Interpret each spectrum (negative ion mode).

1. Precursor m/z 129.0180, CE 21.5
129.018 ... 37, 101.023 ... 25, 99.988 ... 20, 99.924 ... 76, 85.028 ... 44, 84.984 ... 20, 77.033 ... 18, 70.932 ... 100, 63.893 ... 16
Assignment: Likely inorganic or metal-containing ion. The spectrum may be mixed. It comes off at 809 s.

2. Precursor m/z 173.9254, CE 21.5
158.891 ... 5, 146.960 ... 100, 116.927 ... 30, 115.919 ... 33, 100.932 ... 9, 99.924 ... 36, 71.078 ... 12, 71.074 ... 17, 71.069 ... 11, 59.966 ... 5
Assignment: Likely inorganic or metal-containing ion. It comes off at 797 s.

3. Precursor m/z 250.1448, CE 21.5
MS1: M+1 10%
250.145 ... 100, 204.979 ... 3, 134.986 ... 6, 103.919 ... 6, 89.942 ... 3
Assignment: Likely inorganic or metal-containing ion. This scan alone may not settle the call. It comes off at 808 s.

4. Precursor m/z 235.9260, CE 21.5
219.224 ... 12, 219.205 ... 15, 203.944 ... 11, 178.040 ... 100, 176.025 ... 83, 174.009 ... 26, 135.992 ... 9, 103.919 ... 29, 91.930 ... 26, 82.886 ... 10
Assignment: Likely inorganic or metal-containing ion. This scan alone may not settle the call. The spectrum may be mixed. It comes off at 804 s.

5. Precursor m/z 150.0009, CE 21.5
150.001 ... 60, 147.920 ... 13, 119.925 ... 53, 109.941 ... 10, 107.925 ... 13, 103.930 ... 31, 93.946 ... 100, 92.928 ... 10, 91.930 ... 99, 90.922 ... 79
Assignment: Likely inorganic or metal-containing ion. The spectrum may be mixed. It comes off at 806 s.

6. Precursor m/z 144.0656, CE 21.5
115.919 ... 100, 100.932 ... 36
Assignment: Likely inorganic or metal-containing ion. It comes off at 811 s.

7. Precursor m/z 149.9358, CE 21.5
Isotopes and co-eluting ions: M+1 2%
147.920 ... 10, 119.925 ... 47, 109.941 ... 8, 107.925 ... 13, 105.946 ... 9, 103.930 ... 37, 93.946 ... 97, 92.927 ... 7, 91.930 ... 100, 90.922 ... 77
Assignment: Likely inorganic or metal-containing ion. It comes off at 800 s.

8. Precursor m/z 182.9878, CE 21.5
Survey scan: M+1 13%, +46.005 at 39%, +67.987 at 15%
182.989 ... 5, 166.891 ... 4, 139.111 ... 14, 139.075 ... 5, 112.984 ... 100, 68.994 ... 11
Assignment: Likely inorganic or metal-containing ion. It comes off at 810 s.

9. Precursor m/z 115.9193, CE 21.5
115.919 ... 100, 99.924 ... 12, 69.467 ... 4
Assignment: Likely inorganic or metal-containing ion. This scan alone may not settle the call. It comes off at 818 s.

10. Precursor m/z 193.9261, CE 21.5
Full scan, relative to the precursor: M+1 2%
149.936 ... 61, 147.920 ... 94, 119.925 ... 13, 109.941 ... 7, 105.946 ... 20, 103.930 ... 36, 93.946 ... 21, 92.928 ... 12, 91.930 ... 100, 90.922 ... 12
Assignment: Likely inorganic or metal-containing ion. It comes off at 813 s.

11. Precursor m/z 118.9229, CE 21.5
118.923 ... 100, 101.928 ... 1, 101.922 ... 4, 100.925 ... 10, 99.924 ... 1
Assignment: Likely inorganic or metal-containing ion. The spectrum may be mixed. It comes off at 796 s.

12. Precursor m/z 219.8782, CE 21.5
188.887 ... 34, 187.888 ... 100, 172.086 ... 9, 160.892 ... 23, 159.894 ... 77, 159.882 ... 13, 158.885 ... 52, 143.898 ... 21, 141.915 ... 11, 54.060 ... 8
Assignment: Likely inorganic or metal-containing ion. It comes off at 817 s.

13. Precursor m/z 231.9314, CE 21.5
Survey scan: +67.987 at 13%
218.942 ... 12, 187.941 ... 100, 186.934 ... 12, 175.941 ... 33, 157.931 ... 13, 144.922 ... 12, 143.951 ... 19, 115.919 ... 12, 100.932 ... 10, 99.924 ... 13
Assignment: Likely inorganic or metal-containing ion. It comes off at 810 s.

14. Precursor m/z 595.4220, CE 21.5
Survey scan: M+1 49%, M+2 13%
595.422 ... 100 [C34H59O8- (precursor)], 475.380 ... 36 [C30H51O4- loss of C4H8O4], 429.045 ... 2, 383.791 ... 2, 336.107 ... 2
Assignment: Best ion formula, uncertain: C34H59O8-. It comes off at 800 s.

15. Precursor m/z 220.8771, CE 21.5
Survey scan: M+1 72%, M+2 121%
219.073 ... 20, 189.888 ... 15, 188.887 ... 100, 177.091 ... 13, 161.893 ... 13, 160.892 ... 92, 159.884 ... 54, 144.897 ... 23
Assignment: Likely inorganic or metal-containing ion. It comes off at 803 s.

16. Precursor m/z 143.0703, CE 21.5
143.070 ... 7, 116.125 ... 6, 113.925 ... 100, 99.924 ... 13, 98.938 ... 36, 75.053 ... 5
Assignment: Likely inorganic or metal-containing ion. The spectrum may be mixed. It comes off at 817 s.

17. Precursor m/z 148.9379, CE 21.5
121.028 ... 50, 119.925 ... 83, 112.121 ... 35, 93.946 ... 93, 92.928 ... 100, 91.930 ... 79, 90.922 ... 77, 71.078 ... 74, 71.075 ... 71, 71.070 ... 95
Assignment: Likely inorganic or metal-containing ion. The spectrum may be mixed. It comes off at 805 s.

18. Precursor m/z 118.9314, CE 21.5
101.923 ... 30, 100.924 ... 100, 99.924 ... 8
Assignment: Likely inorganic or metal-containing ion. The spectrum may be mixed. It comes off at 814 s.

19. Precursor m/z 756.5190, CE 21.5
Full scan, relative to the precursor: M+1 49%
756.519 ... 93 [C41H75NO9P- (precursor)], 710.559 ... 6, 494.288 ... 5 [C23H45NO8P-], 279.233 ... 100 [C18H31O2-], 255.233 ... 32 [C16H31O2-], 84.060 ... 5
Assignment: C41H75NO9P-; most likely C41H76NO9P as [M-H]-. No structure assigned. Class: Glycerophospholipids. It comes off at 799 s.
Chance of each structure for C41H76NO9P [M-H]-: CCCCCC=CCC=CCCCCCCCC(=O)OC(COC(=O)CCCCCCCCCCCCCCC)COP(=O)(O)OCCNC(C)=O (in silico), p=0.05; CCCCCCC=CC=CCCCCCCCC(=O)OCC(COP(=O)(O)OCCNC(=O)CCCCCCCCCCCCCCC)OC(C)=O, p=0.04; CCCCCC=CCC=CCCCCCCCC(=O)OCC(COP(=O)(O)OCCNC(C)=O)OC(=O)CCCCCCCCCCCCCCC (in silico), p=0.03; CCCCCC=CCC=CCCCCCCCC(=O)OC(COC(C)=O)COP(=O)(O)OCCNC(=O)CCCCCCCCCCCCCCC, p=0.03; none of these, p=0.85

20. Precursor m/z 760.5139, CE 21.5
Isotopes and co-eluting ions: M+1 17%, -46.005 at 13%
760.515 ... 97 [C40H75NO10P- (precursor)], 714.476 ... 5, 590.836 ... 5, 524.301 ... 6, 268.841 ... 5, 255.233 ... 36 [C16H31O2-], 253.217 ... 100 [C16H29O2-], 239.201 ... 5 [C15H27O2-], 71.077 ... 7, 71.073 ... 15
Assignment: Best ion formula, uncertain: C40H75NO10P-. Another ion of the same compound would help confirm this. It comes off at 812 s.

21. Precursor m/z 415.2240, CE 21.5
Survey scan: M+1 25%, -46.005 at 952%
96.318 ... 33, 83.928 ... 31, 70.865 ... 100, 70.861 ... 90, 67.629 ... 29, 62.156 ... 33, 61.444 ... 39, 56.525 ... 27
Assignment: Best ion formula, uncertain: C23H31N2O5-. This scan alone may not settle the call. Much of the strong signal is not assigned to this ion. It comes off at 810 s.

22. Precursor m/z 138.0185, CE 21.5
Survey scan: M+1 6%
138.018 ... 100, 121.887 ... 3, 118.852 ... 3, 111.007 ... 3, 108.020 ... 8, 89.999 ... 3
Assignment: Likely inorganic or metal-containing ion. This scan alone may not settle the call. It comes off at 801 s.

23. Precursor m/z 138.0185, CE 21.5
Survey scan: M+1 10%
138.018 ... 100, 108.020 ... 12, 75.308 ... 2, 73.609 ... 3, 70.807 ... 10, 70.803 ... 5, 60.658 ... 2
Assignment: Likely inorganic or metal-containing ion. This scan alone may not settle the call. It comes off at 812 s.

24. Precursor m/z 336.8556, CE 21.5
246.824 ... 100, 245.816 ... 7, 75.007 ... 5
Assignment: Likely inorganic or metal-containing ion. It comes off at 814 s.

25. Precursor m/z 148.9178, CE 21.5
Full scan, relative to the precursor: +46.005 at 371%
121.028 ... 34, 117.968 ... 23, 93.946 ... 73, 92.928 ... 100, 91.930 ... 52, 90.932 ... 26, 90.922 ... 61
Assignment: Likely inorganic or metal-containing ion. It comes off at 803 s.

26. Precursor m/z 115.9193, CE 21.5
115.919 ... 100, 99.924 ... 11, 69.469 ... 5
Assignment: Likely inorganic or metal-containing ion. This scan alone may not settle the call. It comes off at 806 s.

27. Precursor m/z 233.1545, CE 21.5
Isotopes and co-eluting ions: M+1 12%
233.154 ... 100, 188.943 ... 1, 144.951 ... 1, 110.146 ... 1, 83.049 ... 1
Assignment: Best ion formula, uncertain: C15H21O2-. This scan alone may not settle the call. It comes off at 816 s.

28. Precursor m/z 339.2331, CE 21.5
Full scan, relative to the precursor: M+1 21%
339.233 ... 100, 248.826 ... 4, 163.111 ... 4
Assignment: Composition C23H31O2-; not identified further. It comes off at 818 s.

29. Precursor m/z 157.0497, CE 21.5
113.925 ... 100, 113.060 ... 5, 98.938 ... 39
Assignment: Likely inorganic or metal-containing ion. The spectrum may be mixed. It comes off at 809 s.

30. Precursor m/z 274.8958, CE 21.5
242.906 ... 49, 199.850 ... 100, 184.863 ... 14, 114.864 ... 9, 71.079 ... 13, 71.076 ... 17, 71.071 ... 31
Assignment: Likely inorganic or metal-containing ion. It comes off at 817 s.

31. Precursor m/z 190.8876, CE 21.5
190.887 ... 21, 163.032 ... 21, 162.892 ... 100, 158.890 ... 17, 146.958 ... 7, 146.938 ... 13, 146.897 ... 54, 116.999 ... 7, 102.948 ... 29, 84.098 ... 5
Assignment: Likely inorganic or metal-containing ion. The spectrum may be mixed. It comes off at 797 s.

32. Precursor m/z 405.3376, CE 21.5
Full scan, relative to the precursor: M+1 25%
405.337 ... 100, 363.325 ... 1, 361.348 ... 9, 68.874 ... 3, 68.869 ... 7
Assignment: C26H45O3-; most likely C26H46O3 as [M-H]-. No structure assigned. It comes off at 798 s.

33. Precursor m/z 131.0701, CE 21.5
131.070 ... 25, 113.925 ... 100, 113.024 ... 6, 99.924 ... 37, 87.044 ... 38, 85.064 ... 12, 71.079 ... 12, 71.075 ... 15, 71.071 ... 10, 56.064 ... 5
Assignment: No confident match or formula. The spectrum may be mixed. It comes off at 799 s.

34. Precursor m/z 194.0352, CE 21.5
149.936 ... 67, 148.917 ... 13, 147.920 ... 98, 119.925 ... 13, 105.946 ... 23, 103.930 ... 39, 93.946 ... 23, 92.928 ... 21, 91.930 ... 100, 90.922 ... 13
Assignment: Likely inorganic or metal-containing ion. The spectrum may be mixed. It comes off at 809 s.

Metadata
Organism or sample type: Solanum lycopersicum
MS platform: Thermo Q Exactive Plus Orbitrap
Sample metadata: strain: Moneymaker; extract: isopropanol/chloroform/methanol lipid extraction; treatment: hypoxia (48 h waterlogging); material: roots; method: C30 reversed phase, negative mode
Title: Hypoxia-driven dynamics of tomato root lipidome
